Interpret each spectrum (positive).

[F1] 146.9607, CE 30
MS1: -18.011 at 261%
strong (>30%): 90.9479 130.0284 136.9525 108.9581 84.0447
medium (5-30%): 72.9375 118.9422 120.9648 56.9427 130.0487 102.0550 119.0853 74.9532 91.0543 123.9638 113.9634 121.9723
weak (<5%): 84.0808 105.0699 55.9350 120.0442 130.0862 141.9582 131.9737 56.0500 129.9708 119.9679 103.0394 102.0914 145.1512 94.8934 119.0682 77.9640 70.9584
Unknown. Retention 393 s.

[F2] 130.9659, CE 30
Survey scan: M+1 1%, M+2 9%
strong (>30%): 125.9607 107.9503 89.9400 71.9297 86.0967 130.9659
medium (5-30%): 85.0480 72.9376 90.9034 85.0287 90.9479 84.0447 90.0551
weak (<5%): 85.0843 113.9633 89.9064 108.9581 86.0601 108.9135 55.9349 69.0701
Reads as inorganic or metal-containing ion. (p = 0.80). Retention 422 s.

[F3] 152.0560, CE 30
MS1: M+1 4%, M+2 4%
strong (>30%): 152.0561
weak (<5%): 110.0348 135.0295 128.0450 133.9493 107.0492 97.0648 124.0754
Precursor loses NH3 to 135.0295. Ion formula C5H6N5O+; adduct and structure open. This scan alone may not settle the call. Retention 407 s.

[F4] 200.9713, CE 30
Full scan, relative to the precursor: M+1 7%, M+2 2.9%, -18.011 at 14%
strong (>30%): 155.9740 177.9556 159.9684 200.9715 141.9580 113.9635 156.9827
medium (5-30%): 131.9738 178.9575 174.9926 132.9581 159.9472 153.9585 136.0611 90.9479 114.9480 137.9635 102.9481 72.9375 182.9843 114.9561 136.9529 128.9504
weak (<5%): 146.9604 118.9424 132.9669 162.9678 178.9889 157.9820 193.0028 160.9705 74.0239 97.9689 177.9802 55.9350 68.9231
Reads as inorganic or metal-containing ion. (p = 0.80). Retention 431 s.

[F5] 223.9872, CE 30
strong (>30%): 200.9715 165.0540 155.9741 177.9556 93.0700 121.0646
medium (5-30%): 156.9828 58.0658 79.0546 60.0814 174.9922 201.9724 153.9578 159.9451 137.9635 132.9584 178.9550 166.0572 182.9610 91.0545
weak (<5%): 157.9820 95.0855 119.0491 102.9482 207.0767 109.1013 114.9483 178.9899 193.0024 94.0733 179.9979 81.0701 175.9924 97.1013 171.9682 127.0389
Unknown. Retention 394 s.

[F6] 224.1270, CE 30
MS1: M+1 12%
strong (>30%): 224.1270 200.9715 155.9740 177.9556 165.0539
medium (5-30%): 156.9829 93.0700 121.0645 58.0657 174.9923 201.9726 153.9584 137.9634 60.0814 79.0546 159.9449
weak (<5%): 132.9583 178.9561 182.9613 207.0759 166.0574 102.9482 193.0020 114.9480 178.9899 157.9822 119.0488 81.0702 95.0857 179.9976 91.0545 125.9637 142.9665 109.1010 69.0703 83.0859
Precursor loses C3H9N to 165.0539. Fragments: 165.0539 C9H9O3+, 121.0645 C8H9O+, 93.0700 C7H9+. Ion formula probably C12H18NO3+. Much of the strong signal is not assigned to this ion. Retention 393 s.

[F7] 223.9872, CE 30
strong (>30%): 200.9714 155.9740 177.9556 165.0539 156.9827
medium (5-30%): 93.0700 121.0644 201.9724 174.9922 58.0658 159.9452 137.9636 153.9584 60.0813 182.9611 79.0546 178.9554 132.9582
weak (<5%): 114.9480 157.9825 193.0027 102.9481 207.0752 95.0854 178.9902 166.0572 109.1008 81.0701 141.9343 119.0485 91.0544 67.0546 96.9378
Not annotated. Retention 431 s.

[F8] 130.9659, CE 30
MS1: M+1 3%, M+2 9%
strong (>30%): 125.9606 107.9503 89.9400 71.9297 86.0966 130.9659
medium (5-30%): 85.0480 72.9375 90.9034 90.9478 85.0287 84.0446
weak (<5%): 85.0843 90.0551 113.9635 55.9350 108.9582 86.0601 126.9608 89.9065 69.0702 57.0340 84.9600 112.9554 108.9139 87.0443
Reads as inorganic or metal-containing ion. (p = 0.80). Retention 385 s.

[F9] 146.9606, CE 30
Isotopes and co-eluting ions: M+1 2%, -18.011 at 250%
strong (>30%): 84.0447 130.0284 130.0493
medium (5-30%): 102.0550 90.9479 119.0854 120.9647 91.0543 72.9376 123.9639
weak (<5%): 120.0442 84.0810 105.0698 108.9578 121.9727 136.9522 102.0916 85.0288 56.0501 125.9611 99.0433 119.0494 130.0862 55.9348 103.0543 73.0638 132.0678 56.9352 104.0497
Not annotated. Retention 449 s.

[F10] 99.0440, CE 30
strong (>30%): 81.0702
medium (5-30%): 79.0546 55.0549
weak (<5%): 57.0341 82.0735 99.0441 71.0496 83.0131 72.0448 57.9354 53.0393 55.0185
Main product ions: 57.0341 C3H5O+, 55.0549 C4H7+. C5H7O2+; most likely C5H6O2 as [M+H]+. No structure assigned. Much of the strong signal is not assigned to this ion. The spectrum may be mixed. Retention 455 s.

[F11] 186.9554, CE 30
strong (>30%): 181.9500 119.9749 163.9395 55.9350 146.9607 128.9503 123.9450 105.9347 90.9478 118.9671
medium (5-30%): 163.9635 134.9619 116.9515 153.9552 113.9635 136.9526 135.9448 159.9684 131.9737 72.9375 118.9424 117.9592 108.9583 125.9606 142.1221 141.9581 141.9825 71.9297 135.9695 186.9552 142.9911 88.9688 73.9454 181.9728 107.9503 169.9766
Reads as inorganic or metal-containing ion. (p = 0.80) The spectrum may be mixed. Retention 432 s.

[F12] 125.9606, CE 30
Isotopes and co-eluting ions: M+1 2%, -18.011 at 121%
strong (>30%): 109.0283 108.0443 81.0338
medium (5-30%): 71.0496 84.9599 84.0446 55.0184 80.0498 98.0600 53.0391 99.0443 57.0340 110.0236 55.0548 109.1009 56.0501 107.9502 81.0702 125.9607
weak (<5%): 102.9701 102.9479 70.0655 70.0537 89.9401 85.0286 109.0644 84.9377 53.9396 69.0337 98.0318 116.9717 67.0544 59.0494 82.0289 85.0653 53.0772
Unassigned. Retention 452 s.

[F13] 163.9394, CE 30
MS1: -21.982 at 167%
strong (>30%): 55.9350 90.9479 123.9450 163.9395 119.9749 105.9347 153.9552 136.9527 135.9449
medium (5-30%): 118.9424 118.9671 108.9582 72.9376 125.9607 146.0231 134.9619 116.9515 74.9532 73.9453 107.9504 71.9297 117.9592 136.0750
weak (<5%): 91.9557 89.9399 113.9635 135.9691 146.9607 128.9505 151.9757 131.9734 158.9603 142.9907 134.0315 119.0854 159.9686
Reads as inorganic or metal-containing ion. (p = 0.80). Retention 442 s.

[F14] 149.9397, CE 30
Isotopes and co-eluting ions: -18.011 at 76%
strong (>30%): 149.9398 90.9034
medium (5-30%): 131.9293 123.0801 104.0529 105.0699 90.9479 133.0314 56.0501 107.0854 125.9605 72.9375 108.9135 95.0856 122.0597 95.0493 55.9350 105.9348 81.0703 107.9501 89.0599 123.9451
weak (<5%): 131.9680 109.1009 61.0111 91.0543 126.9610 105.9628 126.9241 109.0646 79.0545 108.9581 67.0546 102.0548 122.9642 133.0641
Precursor loses H2O to 131.9293. Retention 432 s.

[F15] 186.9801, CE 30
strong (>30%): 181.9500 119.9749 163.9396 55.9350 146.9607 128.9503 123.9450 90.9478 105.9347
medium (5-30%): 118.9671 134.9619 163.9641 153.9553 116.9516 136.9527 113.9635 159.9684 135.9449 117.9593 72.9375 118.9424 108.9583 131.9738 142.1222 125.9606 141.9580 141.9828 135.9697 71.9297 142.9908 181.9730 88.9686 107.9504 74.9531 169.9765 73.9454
Reads as inorganic or metal-containing ion. (p = 0.80) The spectrum may be mixed. Retention 432 s.

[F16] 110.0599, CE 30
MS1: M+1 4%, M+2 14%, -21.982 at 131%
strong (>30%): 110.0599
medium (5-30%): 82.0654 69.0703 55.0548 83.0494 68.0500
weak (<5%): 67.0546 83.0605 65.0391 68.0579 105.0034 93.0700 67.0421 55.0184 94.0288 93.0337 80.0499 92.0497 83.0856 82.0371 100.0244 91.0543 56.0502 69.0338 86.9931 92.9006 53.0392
Precursor loses HCN to 83.0494, CO to 82.0654, C2H2O to 68.0500, HNCO to 67.0546. Main product ions: 83.0494 C5H7O+, 82.0654 C5H8N+, 55.0548 C4H7+. C6H8NO+; most likely C6H7NO as [M+H]+. No structure assigned. (p = 0.72). Retention 451 s.

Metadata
Source: Homo sapiens
Run details: method: positive mode, HSS T3 reversed phase; material: colorectal cancer cells; strain: RKO; time: 72 h pyruvate deprivation; treatment: nicotinamide 10 mM for 6 h, then pyruvate deprivation; genotype: wild-type
Data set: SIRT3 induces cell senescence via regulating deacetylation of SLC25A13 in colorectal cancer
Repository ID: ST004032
